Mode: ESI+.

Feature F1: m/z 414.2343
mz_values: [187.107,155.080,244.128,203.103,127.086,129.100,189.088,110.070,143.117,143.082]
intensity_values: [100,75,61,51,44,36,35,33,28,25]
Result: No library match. No confident formula. Small ions: 143.117 C7H15N2O+, 127.086 C6H11N2O+, 110.070 C5H8N3+. RT 2.7 min.

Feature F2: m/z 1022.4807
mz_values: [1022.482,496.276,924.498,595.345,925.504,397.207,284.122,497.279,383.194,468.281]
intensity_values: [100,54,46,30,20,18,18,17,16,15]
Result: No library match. No confident formula. Mass differences fit H3PO4 to 924.498. RT 6.7 min.

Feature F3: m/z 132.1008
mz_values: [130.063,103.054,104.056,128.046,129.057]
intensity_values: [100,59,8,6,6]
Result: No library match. No confident formula. RT 7.8 min.

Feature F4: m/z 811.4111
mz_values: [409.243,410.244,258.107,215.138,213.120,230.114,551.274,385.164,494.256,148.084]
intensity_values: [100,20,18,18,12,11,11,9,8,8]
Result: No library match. No confident formula. RT 8.9 min.

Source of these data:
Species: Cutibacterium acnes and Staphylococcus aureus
Mass spectrometer: maXis
Sample: method: C18 reversed phase, ESI positive, maXis Q-TOF; setting: anaerobic culture; treatment: coculture; strain: KPA171202 and JE2; medium: BHI liquid medium; material: culture supernatant XAD16 extract
Study: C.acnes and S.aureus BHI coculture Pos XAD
